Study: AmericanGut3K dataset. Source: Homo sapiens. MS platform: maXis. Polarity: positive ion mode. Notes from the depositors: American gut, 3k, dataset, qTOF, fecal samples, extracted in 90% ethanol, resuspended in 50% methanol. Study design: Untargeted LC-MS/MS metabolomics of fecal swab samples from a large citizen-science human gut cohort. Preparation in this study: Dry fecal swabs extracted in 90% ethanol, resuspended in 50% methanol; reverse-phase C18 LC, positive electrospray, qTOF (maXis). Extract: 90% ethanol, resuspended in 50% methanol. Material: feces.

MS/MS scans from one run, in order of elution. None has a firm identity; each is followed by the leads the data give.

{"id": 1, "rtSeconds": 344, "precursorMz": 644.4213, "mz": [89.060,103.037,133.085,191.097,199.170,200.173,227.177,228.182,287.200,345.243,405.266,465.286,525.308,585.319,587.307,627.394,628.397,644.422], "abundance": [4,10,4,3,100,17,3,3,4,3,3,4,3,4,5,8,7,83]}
[M+NH4]+ of C30H58O13, probably CCCCCCCCCC(=O)OCCOCCOCCOCCOCCOCCOCCOCCOCCOCC(=O)O.
Peak formulas, by exact mass: 644.422: C30H62NO13+ (precursor); 627.394: C30H59O13+; 287.200: C19H27O2+; 199.170: C12H23O2+ (piece *CCOC(=O)CCCCCCCCC); 89.060: C4H9O2+
Ranked candidates for C30H58O13 [M+NH4]+: CCCCCCCCCC(=O)OCCOCCOCCOCCOCCOCCOCCOCCOCCOCC(=O)O, p=75%; not listed, p=25%

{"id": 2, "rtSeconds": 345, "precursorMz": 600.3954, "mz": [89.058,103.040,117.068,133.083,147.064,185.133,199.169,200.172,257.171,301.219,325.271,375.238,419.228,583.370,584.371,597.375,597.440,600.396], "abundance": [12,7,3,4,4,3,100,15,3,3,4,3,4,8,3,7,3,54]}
Tentative composition C28H58NO12+. This scan alone may not settle the call.
Peak formulas, by exact mass: 600.396: C28H58NO12+ (precursor); 583.370: C28H55O12+; 199.169: C12H23O2+

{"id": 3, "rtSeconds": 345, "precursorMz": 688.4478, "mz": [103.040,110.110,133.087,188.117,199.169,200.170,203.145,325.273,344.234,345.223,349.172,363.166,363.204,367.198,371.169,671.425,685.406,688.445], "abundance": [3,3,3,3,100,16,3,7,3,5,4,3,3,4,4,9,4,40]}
Tentative composition C32H66NO14+.
Peak formulas, by exact mass: 688.445: C32H66NO14+ (precursor); 325.273: C20H37O3+; 199.169: C12H23O2+

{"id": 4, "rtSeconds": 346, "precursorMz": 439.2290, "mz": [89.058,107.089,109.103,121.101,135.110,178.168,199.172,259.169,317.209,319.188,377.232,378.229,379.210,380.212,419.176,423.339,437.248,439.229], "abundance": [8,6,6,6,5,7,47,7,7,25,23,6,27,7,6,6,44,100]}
Ion formula C21H36NaO8+; adduct and structure open. This scan alone may not settle the call.

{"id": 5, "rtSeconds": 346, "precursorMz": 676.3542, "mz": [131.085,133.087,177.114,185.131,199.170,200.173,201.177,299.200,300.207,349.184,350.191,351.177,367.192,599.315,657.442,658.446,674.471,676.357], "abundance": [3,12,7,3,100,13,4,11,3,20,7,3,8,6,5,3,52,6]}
Tentative composition C32H54NO14+. Another ion of the same compound would help confirm this.
Peak formulas, by exact mass: 676.357: C32H54NO14+ (precursor); 350.191: C26H24N+; 349.184: C16H29O8+; 299.200: C20H27O2+; 199.170: C12H23O2+

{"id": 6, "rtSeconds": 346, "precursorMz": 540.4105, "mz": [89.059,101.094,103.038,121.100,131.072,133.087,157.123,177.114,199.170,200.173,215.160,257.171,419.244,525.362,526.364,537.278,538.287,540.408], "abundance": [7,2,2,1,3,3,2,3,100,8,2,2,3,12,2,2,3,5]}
[M+NH4]+ of C27H54O9, probably CCCCCCCCCC(=O)OCCOCCOCCOCCOCCOCCOCCOC(C)C.
Peak formulas, by exact mass: 540.408: C27H58NO9+ (precursor); 199.170: C12H23O2+ (piece *CCOC(=O)CCCCCCCCC); 89.059: C4H9O2+
Ranked candidates for C27H54O9 [M+NH4]+: CCCCCCCCCC(=O)OCCOCCOCCOCCOCCOCCOCCOC(C)C, p=72%; not listed, p=28%

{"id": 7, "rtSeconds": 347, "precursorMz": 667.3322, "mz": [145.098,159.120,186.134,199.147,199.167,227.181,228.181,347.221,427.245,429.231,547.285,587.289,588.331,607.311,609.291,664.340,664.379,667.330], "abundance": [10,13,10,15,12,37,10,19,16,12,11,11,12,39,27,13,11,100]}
Tentative composition C32H52NaO13+. This scan alone may not settle the call.

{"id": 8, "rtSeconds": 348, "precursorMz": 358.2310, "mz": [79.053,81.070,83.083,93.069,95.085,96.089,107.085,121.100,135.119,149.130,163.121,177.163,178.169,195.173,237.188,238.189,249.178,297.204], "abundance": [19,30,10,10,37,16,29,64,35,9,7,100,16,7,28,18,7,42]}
Low-mass fragments fit 121.100 C9H13+, 107.085 C8H11+, 95.085 C7H11+, 81.070 C6H9+. Formula: undetermined. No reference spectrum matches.

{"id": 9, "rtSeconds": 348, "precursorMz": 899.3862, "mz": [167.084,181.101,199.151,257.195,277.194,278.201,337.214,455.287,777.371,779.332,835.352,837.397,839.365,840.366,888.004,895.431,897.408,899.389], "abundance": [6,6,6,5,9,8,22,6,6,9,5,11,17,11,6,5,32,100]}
Tentative composition C41H64NaO20+. This scan alone may not settle the call.

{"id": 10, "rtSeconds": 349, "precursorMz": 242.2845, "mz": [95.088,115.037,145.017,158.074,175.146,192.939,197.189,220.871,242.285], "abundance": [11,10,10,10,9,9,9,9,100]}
Tentative composition C16H36N+.

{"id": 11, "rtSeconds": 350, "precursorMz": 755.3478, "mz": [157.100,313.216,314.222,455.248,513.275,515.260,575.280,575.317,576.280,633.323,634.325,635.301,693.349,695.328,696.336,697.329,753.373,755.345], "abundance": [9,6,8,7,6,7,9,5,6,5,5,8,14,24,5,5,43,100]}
Tentative composition C35H56NaO16+. Another ion of the same compound would help confirm this.
Peak formulas, by exact mass: 755.345: C35H56NaO16+ (precursor); 695.328: C35H51O14+; 576.280: C27H44O13+•; 575.280: C29H44NaO10+; 515.260: C27H40NaO8+; 455.248: C20H39O11+; 313.216: C21H29O2+

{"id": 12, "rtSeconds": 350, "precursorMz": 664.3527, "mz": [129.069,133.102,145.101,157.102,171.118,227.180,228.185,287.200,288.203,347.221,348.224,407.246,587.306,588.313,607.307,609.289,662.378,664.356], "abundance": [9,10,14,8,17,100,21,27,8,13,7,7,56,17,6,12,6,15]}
Tentative composition C31H54NO14+. Another ion of the same compound would help confirm this.
Peak formulas, by exact mass: 664.356: C31H54NO14+ (precursor); 588.313: C29H48O12+•; 587.306: C29H47O12+; 347.221: C21H31O4+; 287.200: C19H27O2+; 227.180: C17H23+; 145.101: C11H13+; 129.069: C10H9+

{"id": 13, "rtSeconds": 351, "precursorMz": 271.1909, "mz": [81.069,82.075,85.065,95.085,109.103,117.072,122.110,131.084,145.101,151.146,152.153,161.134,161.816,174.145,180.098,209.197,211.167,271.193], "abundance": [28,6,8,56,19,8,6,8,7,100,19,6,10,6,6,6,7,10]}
Tentative composition C15H27O4+. This scan alone may not settle the call. Much of the strong signal is not assigned to this ion.

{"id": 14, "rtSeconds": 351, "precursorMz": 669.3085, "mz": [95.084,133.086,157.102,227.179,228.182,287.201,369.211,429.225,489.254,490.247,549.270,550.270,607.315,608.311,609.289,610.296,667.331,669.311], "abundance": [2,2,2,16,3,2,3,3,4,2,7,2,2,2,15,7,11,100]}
Tentative composition C31H50NaO14+.
Peak formulas, by exact mass: 669.311: C31H50NaO14+ (precursor); 549.270: C29H41O10+; 489.254: C20H41O13+; 429.225: C23H34NaO6+; 369.211: C16H33O9+; 287.201: C19H27O2+; 227.179: C17H23+

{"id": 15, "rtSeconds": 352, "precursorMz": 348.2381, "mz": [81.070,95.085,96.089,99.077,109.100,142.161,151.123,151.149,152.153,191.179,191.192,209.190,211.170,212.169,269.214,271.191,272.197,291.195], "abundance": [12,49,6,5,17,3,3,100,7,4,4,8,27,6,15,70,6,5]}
C17H34NO6+; most likely C17H30O6 as [M+NH4]+. No structure assigned.
Peak formulas, by exact mass: 271.191: C15H27O4+; 211.170: C13H23O2+; 209.190: C14H25O+; 109.100: C8H13+; 95.085: C7H11+; 81.070: C6H9+
Ranked candidates for C17H30O6 [M+NH4]+: (3,7-diacetyloxy-2,8-dimethylnonan-5-yl) acetate, CC(=O)OC(CC(OC(C)=O)C(C)C)CC(OC(C)=O)C(C)C, p=13%; CCCCCCCCC(OC(C)=O)C(COC(C)=O)OC(C)=O (in silico), p=11%; not listed, p=76%

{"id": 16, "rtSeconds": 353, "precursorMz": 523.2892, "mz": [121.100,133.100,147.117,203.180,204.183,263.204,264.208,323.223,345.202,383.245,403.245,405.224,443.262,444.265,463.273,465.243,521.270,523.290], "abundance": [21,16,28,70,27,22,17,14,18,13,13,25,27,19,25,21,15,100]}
Tentative composition C26H44NaO9+. This scan alone may not settle the call.
Peak formulas, by exact mass: 523.290: C26H44NaO9+ (precursor); 465.243: C23H38NaO8+; 383.245: C21H35O6+; 345.202: C19H30NaO4+; 323.223: C19H31O4+; 264.208: C17H28O2+•; 203.180: C15H23+; 147.117: C11H15+; 121.100: C9H13+

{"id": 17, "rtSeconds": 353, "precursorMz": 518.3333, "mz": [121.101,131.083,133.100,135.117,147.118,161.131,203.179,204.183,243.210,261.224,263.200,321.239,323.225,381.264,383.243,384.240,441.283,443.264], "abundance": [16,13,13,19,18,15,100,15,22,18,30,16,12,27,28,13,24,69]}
Tentative composition C26H48NO9+. Another ion of the same compound would help confirm this.
Peak formulas, by exact mass: 443.264: C23H39O8+; 441.283: C24H41O7+; 383.243: C21H35O6+; 381.264: C22H37O5+; 263.200: C17H27O2+; 243.210: C18H27+; 203.179: C15H23+; 161.131: C12H17+; 135.117: C10H15+; 121.101: C9H13+

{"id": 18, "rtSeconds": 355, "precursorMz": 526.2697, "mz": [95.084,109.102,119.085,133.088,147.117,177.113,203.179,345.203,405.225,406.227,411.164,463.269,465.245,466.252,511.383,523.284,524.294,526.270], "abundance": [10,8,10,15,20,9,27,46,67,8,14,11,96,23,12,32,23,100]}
Low-mass fragments fit 147.117 C11H15+, 119.085 C9H11+, 109.102 C8H13+. Formula: undetermined. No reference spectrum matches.

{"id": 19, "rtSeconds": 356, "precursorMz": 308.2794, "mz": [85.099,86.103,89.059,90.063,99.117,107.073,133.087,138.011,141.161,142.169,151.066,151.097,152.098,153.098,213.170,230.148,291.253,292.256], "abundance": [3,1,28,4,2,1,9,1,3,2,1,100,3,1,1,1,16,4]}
Tentatively 2-[2-(2-decoxyethoxy)ethoxy]ethanol, CCCCCCCCCCOCCOCCOCCO or a related isomer (C16H34O4, [M+NH4]+).
Peak formulas, by exact mass: 291.253: C16H35O4+; 151.097: C6H15O4+
Ranked candidates for C16H34O4 [M+NH4]+: 2-[2-(2-decoxyethoxy)ethoxy]ethanol, CCCCCCCCCCOCCOCCOCCO, p=54%; 2-[2-[2-(8-methylnonoxy)ethoxy]ethoxy]ethanol, CC(C)CCCCCCCOCCOCCOCCO, p=11%; not listed, p=35%

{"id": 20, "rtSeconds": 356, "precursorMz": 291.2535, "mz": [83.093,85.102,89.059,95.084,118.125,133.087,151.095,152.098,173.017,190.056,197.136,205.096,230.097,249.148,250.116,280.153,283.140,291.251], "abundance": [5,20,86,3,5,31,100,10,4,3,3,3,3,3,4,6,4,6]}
C16H35O4+; most likely C16H34O4 as [M+H]+. No structure assigned. Likely class: Organooxygen compounds. This scan alone may not settle the call.
Peak formulas, by exact mass: 291.251: C16H35O4+ (precursor); 85.102: C6H13+
Ranked candidates for C16H34O4 [M+H]+: 2-[2-(2-decoxyethoxy)ethoxy]ethanol, CCCCCCCCCCOCCOCCOCCO, p=44%; 2-[2-(2-decan-2-yloxyethoxy)ethoxy]ethanol, CCCCCCCCC(C)OCCOCCOCCO, p=13%; 2-[2-(2-decan-3-yloxyethoxy)ethoxy]ethanol, CCCCCCCC(CC)OCCOCCOCCO, p=4%; not listed, p=39%

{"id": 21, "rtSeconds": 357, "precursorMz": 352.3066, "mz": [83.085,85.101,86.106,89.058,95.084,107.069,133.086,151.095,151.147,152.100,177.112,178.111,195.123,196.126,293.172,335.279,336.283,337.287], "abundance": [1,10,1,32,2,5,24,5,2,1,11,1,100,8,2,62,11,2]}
Tentative composition C18H42NO5+. This scan alone may not settle the call.
Peak formulas, by exact mass: 335.279: C18H39O5+; 195.123: C8H19O5+; 107.069: C4H11O3+; 85.101: C6H13+
Ranked candidates for C18H38O5 [M+NH4]+: 2-[2-[2-(2-decoxyethoxy)ethoxy]ethoxy]ethanol, CCCCCCCCCCOCCOCCOCCOCCO, p=23%; not listed, p=77%

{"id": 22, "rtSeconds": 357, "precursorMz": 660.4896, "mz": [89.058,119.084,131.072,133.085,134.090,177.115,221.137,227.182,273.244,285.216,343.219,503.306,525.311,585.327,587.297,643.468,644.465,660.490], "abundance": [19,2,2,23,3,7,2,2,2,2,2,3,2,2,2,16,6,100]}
Tentative composition C32H70NO12+.

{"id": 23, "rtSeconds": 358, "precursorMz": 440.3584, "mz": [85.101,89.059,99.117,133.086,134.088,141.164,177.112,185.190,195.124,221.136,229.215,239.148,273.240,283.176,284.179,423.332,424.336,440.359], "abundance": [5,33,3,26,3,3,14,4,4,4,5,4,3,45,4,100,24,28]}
Tentatively CCCCCCCCCCOCCOCCOCCOCCOCCOCCO or a related isomer (C22H46O7, [M+NH4]+). Likely class: Organooxygen compounds.
Peak formulas, by exact mass: 440.359: C22H50NO7+ (precursor); 423.332: C22H47O7+; 283.176: C12H27O7+; 229.215: C14H29O2+; 177.112: C8H17O4+; 89.059: C4H9O2+; 85.101: C6H13+
Ranked candidates for C22H46O7 [M+NH4]+: CCCCCCCCCCOCCOCCOCCOCCOCCOCCO, p=62%; CC(C)CCCCCCCOCCOCCOCCOCCOCCOCCO, p=5%; CCCCCC(CCC)COCCOCCOCCOCCOCCOCCO, p=3%; not listed, p=30%

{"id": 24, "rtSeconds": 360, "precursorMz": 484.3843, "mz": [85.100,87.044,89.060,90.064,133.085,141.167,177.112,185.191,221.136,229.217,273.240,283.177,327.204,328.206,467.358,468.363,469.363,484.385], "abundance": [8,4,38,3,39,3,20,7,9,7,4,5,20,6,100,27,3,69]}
Tentatively CCCCCCCCCCOCCOCCOCCOCCOCCOCCOCCO or a related isomer (C24H50O8, [M+NH4]+).
Peak formulas, by exact mass: 484.385: C24H54NO8+ (precursor); 467.358: C24H51O8+; 229.217: C14H29O2+; 185.191: C12H25O+; 177.112: C8H17O4+; 89.060: C4H9O2+; 85.100: C6H13+
Ranked candidates for C24H50O8 [M+NH4]+: CCCCCCCCCCOCCOCCOCCOCCOCCOCCOCCO, p=58%; CC(C)CCCCCCCOCCOCCOCCOCCOCCOCCOCCO, p=6%; not listed, p=36%

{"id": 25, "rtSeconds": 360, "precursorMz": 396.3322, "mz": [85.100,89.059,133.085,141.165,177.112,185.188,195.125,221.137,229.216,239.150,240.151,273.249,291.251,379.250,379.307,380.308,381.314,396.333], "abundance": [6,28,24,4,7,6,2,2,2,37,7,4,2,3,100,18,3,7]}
Ion formula C20H46NO6+; adduct and structure open. This scan alone may not settle the call.
